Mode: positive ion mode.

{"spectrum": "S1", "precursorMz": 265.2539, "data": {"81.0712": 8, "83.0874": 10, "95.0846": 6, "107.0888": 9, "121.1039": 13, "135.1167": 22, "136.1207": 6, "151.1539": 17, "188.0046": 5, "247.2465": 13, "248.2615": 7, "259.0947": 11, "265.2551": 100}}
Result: The ion is C18H33O+. May be an in-source fragment. Retention time: 7.1 min.

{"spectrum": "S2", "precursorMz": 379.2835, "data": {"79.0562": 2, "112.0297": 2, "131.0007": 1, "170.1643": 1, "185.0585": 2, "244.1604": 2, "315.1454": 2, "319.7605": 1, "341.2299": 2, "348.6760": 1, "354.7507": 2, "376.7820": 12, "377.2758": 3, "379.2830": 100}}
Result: Best ion formula, uncertain: C23H39O4+. This scan alone may not settle the call. Retention time: 7.1 min.

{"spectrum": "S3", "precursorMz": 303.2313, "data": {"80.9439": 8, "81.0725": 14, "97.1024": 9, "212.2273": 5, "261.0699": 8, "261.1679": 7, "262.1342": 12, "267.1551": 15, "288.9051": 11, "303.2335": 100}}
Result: Best ion formula, uncertain: C20H31O2+. This scan alone may not settle the call. Retention time: 7.2 min.

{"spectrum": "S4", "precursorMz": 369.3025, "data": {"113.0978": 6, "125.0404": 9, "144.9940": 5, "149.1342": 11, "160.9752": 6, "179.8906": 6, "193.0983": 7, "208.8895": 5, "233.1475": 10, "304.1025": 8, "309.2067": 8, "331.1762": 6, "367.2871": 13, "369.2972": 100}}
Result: Best ion formula, uncertain: C22H41O4+. Retention time: 7.2 min.

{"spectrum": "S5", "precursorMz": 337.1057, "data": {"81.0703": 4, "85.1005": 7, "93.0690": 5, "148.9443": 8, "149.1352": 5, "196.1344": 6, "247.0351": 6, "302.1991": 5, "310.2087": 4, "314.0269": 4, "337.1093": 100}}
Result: The ion is C18H18NaO5+. This ion alone may not settle the call. Retention time: 7.4 min.

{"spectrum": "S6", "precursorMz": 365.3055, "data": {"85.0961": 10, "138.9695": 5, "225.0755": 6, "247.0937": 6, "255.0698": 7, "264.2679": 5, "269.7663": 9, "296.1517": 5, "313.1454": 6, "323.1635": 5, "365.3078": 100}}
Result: Best ion formula, uncertain: C23H41O3+. This scan alone may not settle the call. Retention time: 7.5 min.

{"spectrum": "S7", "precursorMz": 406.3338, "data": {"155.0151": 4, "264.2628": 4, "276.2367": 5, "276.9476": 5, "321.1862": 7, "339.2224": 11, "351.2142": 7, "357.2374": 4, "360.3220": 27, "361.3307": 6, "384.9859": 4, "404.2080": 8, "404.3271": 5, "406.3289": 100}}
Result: The ion is C25H44NO3+. This scan alone may not settle the call. Retention time: 7.6 min.

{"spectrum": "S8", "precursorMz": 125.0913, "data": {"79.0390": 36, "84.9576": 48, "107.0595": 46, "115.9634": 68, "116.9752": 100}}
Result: Best ion formula, uncertain: C6H10N3+. The selected precursor is its M+1 isotope peak. Retention time: 7.7 min.

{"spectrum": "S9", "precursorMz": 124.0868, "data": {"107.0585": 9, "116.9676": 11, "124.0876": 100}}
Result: The ion is C6H10N3+. This scan alone may not settle the call. Retention time: 7.7 min.

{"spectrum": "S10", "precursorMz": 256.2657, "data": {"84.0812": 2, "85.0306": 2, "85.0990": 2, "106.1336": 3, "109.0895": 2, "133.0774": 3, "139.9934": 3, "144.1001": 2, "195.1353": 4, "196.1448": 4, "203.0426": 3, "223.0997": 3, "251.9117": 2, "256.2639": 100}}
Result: Best ion formula, uncertain: C16H34NO+. This scan alone may not settle the call. Retention time: 7.8 min.

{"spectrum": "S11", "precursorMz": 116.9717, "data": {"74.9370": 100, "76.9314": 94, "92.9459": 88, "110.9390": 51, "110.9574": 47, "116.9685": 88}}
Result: Reads as inorganic or metal-containing ion. (p = 0.80). Retention time: 7.8 min.

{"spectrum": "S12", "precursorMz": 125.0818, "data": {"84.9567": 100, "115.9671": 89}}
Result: Best ion formula, uncertain: C5H9N4+. This scan alone may not settle the call. Retention time: 7.9 min.

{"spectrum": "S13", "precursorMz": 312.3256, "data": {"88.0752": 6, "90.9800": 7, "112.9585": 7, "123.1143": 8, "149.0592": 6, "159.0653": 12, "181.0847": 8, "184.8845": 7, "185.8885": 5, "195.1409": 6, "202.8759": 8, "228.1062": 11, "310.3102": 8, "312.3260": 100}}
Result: Best ion formula, uncertain: C20H42NO+. This scan alone may not settle the call. Retention time: 7.9 min.

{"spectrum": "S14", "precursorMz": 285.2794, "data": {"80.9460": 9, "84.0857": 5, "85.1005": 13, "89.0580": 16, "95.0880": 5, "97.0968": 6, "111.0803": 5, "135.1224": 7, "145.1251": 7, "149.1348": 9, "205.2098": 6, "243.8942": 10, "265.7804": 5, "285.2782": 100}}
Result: Best ion formula, uncertain: C18H37O2+. Retention time: 8.0 min.

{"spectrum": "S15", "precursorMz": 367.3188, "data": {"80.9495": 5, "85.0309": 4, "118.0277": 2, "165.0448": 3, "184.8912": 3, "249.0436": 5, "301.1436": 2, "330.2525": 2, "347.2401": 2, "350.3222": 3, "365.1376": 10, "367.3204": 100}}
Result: Best ion formula, uncertain: C21H44NaO3+. This scan alone may not settle the call. Retention time: 8.0 min.

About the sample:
Organism or sample type: Homo sapiens
MS platform: impact
Clinical group: healthy
Material: feces
Time: day 12
Method: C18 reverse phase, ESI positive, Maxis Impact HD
Extract: ethanol-water (9:1)
Study: Malawi Legume Study
